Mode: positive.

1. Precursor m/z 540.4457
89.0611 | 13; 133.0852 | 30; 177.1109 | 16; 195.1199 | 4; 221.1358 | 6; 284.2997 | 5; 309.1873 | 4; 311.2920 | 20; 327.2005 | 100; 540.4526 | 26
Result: C28H62NO8+; most likely C28H58O8 as [M+NH4]+. No structure assigned. This scan alone may not settle the call. Confidence 0.77. RT 34.1 min.
Annotated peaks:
  m/z 327.2005 C14H31O8+
  m/z 540.4526 C28H62NO8+ precursor
Possible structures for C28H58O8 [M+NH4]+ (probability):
  CCCCCCCCCCCCCCOCCOCCOCCOCCOCCOCCOCCO 0.43
  none of these 0.57

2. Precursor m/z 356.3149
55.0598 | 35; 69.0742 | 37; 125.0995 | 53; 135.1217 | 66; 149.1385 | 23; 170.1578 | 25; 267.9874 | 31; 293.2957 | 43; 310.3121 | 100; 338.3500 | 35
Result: Best ion formula, uncertain: C21H42NO3+. Much of the strong signal is not assigned to this ion. RT 33.3 min.

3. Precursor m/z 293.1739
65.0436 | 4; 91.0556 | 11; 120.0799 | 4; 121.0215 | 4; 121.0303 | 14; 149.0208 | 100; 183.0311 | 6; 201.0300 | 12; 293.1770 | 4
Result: Best ion formula, uncertain: C17H25O4+. The call may need more than this one scan. Much of the strong signal is not assigned to this ion. RT 31.9 min.

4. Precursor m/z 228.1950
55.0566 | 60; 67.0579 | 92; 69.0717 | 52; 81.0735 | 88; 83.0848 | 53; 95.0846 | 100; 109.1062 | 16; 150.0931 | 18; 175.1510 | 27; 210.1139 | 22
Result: Composition C13H26NO2+; not identified further. Much of the strong signal is not assigned to this ion. RT 34.7 min.

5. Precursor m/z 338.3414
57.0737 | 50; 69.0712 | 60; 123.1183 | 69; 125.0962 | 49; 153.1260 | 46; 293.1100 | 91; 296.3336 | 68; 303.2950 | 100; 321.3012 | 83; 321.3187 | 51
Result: Neutral losses: C2H2O to 296.3336. Formula: undetermined. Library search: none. RT 34.4 min.

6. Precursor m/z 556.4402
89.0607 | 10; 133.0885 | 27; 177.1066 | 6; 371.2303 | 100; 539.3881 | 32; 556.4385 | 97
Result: Best ion formula, uncertain: C28H62NO9+. Class: Organooxygen compounds. Confidence 0.70. RT 32.1 min.
Annotated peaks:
  m/z 89.0607 C4H9O2+
  m/z 371.2303 C16H35O9+ (C12H27N lost)
  m/z 556.4385 C28H62NO9+ precursor

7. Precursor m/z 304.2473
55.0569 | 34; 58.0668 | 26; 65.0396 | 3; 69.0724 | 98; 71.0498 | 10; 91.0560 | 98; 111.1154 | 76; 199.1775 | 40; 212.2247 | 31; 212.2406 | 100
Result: Composition C16H34NO4+; not identified further. This scan alone may not settle the call. Much of the strong signal is not assigned to this ion. RT 32.2 min.

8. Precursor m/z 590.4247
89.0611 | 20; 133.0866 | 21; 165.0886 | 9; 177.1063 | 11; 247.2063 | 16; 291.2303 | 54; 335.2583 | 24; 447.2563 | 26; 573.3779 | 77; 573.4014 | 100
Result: Tentatively CCCCCCCCCc1ccc(OCCOCCOCCOCCOCCOCCOCCOCCO)cc1 or a related isomer (C31H56O9, [M+NH4]+). Confidence 0.52. RT 31.8 min.
Annotated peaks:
  m/z 247.2063 C17H27O+
  m/z 291.2303 C19H31O2+
  m/z 447.2563 C22H39O9+ (C9H21N lost)
  m/z 573.4014 C31H57O9+ (NH3 lost)
Possible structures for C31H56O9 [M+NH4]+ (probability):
  CCCCCCCCCc1ccc(OCCOCCOCCOCCOCCOCCOCCOCCO)cc1 0.43
  CCCCCCC(C)(C)c1ccc(OCCOCCOCCOCCOCCOCCOCCOCCO)cc1 0.11
  CCCCC(CCCC)c1ccc(OCCOCCOCCOCCOCCOCCOCCOCCO)cc1 0.04
  CCC(C)CCC(CC)c1ccc(OCCOCCOCCOCCOCCOCCOCCOCCO)cc1 0.04
  none of these 0.38

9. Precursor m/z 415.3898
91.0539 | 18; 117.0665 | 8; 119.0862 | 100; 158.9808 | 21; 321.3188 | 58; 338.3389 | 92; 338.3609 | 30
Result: Small ions: 119.0862 C9H11+, 91.0539 C7H7+. Formula: undetermined. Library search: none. RT 34.6 min.

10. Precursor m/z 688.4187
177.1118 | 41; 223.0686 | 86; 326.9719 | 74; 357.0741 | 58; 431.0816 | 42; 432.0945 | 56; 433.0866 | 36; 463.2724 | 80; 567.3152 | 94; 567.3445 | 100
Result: Formula: undetermined. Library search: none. RT 32.7 min.

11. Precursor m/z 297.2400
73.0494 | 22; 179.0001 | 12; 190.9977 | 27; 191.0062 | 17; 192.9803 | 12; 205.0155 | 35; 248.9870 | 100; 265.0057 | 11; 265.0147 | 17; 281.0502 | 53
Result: Likely siloxane background ion. Confidence 0.95. RT 32.6 min.

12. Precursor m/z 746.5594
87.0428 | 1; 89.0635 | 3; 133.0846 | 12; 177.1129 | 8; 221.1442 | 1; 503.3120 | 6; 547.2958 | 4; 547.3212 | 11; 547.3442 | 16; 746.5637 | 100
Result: Best ion formula, uncertain: C37H80NO13+. This scan alone may not settle the call. RT 33.0 min.

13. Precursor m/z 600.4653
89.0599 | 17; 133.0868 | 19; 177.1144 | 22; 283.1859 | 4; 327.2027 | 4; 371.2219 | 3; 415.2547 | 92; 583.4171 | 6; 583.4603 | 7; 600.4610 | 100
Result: Small ions: 133.0868 C6H13O3+, 89.0599 C4H9O2+. Formula: undetermined. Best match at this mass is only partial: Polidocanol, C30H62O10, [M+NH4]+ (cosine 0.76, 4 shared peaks). RT 32.2 min.

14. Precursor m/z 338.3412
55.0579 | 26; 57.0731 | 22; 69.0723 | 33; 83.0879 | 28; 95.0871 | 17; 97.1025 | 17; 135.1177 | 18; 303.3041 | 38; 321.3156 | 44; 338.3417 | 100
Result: Composition C22H44NO+; not identified further. This scan alone may not settle the call. RT 34.5 min.

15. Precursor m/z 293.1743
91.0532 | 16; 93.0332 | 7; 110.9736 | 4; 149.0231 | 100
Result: Tentatively 2-nonoxycarbonylbenzoic acid, CCCCCCCCCOC(=O)c1ccccc1C(=O)O or a related isomer (C17H24O4, [M+H]+). Class: Benzene and substituted derivatives. Confidence 0.50. RT 31.8 min.
Annotated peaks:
  m/z 91.0532 C7H7+
  m/z 93.0332 C6H5O+
  m/z 149.0231 C8H5O3+ (C9H20O lost)
Possible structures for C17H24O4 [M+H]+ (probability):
  2-nonoxycarbonylbenzoic acid, CCCCCCCCCOC(=O)c1ccccc1C(=O)O 0.09
  monoisononyl phthalate, CC(C)CCCCCCOC(=O)c1ccccc1C(=O)O 0.08
  none of these 0.83

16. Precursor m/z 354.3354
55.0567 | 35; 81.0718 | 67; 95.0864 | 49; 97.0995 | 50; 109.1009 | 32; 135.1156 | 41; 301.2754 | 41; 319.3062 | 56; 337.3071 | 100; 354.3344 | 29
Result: Composition C22H44NO2+; not identified further. RT 33.8 min.

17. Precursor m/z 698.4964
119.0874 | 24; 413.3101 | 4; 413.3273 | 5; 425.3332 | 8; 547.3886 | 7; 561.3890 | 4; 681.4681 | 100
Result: Best ion formula, uncertain: C42H68NO7+. Confidence 0.58. RT 34.7 min.
Annotated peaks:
  m/z 413.3273 C24H45O5+
  m/z 681.4681 C42H65O7+ (NH3 lost)
Possible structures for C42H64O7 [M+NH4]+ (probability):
  CCCCCCCCCCCCCCCCCC(=O)OCC(O)C1OC(c2ccc(C)c(C)c2)OC2COC(c3ccc(C)c(C)c3)OC21 0.14
  none of these 0.86

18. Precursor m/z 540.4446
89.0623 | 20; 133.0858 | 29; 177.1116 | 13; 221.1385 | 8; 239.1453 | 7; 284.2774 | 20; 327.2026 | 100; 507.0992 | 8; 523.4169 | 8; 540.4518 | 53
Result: C28H62NO8+; most likely C28H58O8 as [M+NH4]+. No structure assigned. Confidence 0.85. RT 33.9 min.
Annotated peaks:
  m/z 327.2026 C14H31O8+
  m/z 540.4518 C28H62NO8+ precursor
Possible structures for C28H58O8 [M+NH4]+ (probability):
  CCCCCCCCCCCCCCOCCOCCOCCOCCOCCOCCOCCO 0.26
  CCCCCCCCCCCCC(C)OCCOCCOCCOCCOCCOCCOCCO (in silico) 0.06
  none of these 0.68

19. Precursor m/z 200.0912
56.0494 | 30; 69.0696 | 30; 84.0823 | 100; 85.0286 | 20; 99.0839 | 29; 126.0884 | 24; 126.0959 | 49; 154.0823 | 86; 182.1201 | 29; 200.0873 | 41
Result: C9H14NO4+; most likely C9H13NO4 as [M+H]+. No structure assigned. RT 34.8 min.

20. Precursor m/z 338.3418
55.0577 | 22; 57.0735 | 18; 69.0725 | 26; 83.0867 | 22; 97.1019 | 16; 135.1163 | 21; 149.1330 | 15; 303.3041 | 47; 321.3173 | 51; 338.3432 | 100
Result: A weak lead: FA 22:1 amide, C22H43NO, [M+H]+. Confidence 0.61. RT 34.6 min.
Annotated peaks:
  m/z 83.0867 C6H11+
  m/z 97.1019 C7H13+
  m/z 135.1163 C10H15+
  m/z 149.1330 C11H17+ (C11H27NO lost)
  m/z 303.3041 C22H39+ (H2O + NH3 lost)
  m/z 321.3173 C22H41O+ (NH3 lost)
  m/z 338.3432 C22H44NO+ precursor

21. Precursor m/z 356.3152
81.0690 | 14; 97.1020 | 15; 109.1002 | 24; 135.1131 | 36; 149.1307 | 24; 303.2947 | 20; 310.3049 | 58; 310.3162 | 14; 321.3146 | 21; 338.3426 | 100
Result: Best ion formula, uncertain: C21H42NO3+. RT 33.2 min.

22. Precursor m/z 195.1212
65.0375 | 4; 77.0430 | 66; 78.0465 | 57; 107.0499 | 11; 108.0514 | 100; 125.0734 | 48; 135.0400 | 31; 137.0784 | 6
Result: Best ion formula, uncertain: C11H16NO2+. What was isolated is the M+1 isotope of that ion. RT 34.8 min.

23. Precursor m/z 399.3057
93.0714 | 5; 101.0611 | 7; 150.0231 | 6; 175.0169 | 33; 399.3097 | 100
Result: Best ion formula, uncertain: C21H44NaO5+. Another ion of the same compound would help confirm this. RT 33.3 min.

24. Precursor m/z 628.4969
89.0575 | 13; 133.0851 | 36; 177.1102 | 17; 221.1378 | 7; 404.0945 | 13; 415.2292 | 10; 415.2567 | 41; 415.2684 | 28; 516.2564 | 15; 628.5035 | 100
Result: [M+NH4]+ of C32H66O10; probably CCCCCCCCCCCCCCOCCOCCOCCOCCOCCOCCOCCOCCOCCO or a near isomer. RT 34.0 min.

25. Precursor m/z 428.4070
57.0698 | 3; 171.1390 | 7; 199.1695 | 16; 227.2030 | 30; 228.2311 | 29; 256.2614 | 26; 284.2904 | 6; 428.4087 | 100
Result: C26H54NO3+; most likely C26H53NO3 as [M+H]+. No structure assigned. RT 32.5 min.

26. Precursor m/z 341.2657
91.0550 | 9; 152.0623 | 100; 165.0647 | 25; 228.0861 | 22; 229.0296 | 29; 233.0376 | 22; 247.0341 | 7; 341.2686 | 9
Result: Small ions: 91.0550 C7H7+. Candidate ion formulas, none certain: C20H37O4+ 0.09. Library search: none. RT 32.2 min.

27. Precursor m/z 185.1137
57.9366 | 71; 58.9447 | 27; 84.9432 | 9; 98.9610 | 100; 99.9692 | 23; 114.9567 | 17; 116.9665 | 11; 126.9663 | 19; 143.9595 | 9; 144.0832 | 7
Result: Likely inorganic or metal-containing ion. Confidence 0.80. RT 34.7 min.

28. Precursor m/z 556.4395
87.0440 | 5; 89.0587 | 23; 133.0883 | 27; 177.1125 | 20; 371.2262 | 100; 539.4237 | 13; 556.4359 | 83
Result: Small ions: 89.0587 C4H9O2+, 87.0440 C4H7O2+. Formula: undetermined. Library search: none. RT 32.2 min.

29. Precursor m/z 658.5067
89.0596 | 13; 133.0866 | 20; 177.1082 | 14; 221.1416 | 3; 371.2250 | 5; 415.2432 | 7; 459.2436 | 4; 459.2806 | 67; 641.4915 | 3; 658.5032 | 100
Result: Small ions: 133.0866 C6H13O3+, 89.0596 C4H9O2+. Formula: undetermined. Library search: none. RT 33.1 min.

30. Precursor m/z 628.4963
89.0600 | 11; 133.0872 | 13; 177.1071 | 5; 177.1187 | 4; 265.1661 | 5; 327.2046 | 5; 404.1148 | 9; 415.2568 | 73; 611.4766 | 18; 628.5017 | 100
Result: Tentatively CCCCCCCCCCCCCCOCCOCCOCCOCCOCCOCCOCCOCCOCCO or a related isomer (C32H66O10, [M+NH4]+). Confidence 0.51. RT 34.0 min.
Annotated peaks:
  m/z 89.0600 C4H9O2+
  m/z 265.1661 C12H25O6+
  m/z 415.2568 C18H39O10+
  m/z 611.4766 C32H67O10+ (NH3 lost)
  m/z 628.5017 C32H70NO10+ precursor
Possible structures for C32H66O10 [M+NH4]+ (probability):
  CCCCCCCCCCCCCCOCCOCCOCCOCCOCCOCCOCCOCCOCCO 0.44
  CCCCCCCCCCCCC(C)OCCOCCOCCOCCOCCOCCOCCOCCOCCO (in silico) 0.03
  none of these 0.53

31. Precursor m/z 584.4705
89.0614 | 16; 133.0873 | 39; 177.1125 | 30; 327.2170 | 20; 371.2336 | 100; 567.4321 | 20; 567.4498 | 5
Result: Best ion formula, uncertain: C30H66NO9+. The call may need more than this one scan. RT 34.0 min.

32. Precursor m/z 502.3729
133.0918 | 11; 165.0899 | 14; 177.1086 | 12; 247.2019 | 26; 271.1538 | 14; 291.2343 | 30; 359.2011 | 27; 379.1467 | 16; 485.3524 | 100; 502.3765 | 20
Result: Best ion formula, uncertain: C27H52NO7+. This scan alone may not settle the call. RT 31.8 min.

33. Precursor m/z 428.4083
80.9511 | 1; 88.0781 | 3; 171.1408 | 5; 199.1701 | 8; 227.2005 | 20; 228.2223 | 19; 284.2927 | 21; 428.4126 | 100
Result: Best ion formula, uncertain: C26H54NO3+. RT 32.5 min.

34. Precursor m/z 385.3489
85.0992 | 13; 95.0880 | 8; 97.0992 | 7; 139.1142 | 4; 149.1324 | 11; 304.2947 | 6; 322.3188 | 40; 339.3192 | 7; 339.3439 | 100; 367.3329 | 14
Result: Neutral losses: CH2O2 to 339.3439. Small ions: 149.1324 C11H17+. Formula: undetermined. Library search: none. RT 34.4 min.

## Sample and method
Source given for the study: vinegar
MS platform: Agilent 5977B,  TripleTOF5600
Sample: material: commercial vinegar
Title: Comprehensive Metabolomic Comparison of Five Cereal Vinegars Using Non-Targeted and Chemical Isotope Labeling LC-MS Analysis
Keywords: GC-MS, LC-MS
